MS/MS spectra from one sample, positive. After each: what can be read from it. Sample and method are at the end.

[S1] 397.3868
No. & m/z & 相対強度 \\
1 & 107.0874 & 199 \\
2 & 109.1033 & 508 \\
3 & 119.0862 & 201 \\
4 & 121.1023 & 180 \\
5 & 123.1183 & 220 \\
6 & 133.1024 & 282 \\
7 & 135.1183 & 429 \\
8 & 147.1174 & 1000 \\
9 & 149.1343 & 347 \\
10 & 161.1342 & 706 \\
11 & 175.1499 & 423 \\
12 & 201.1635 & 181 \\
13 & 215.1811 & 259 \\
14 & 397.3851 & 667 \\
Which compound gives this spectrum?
Low-mass fragments fit 147.1174 C11H15+, 121.1023 C9H13+, 119.0862 C9H11+. Retention 11.6 min.

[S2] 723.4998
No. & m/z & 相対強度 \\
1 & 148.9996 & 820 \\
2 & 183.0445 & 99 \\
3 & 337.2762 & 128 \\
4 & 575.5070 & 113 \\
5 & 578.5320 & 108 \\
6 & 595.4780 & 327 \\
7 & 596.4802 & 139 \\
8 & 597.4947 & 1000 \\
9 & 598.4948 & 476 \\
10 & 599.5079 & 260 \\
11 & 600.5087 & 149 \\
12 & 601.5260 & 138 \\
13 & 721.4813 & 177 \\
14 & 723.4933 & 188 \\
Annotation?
Ion C41H72O8P+, likely [M+H]+ of C41H71O8P; structure open. A better scan would help confirm this. Retention 11.6 min.
Assigned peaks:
  m/z 723.4933 C41H72O8P+ (precursor)
  m/z 600.5087 C39H68O4+•
  m/z 599.5079 C39H67O4+
  m/z 598.4948 C39H66O4+•
  m/z 575.5070 C37H67O4+
  m/z 337.2762 C21H37O3+
  m/z 183.0445 C12H7O2+
  m/z 148.9996 C4H6O4P+
Structure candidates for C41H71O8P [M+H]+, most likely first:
  CCC=CCC=CCC=CCCCCCCCC(=O)OC(COC(=O)CCCCCCCC=CCC=CCCCCC)COP(=O)(O)OCC (38%)
  other (62%)

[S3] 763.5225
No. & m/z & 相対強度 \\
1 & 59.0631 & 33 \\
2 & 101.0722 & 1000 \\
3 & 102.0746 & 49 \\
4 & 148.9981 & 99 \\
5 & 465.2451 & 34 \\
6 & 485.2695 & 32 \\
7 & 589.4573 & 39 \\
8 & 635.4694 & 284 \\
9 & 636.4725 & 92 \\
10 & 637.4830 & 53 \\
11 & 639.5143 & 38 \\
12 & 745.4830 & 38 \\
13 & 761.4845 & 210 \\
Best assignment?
Tentative composition C42H77NaO8P+. Another ion of the same compound would help confirm this. Retention 11.8 min.

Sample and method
Source given for the study: food metagenome
MS platform: maXis
Food category: food_source_plant
Material: Beans_dry_cooked_NS_as_to_type_and_as_to_fat_added_in_cooking
Setting: solid material, frozen
Extract: ethanol-water (19:1)
Method: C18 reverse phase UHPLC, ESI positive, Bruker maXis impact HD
Dataset: GFOP - Food - Beverage - Data set 1
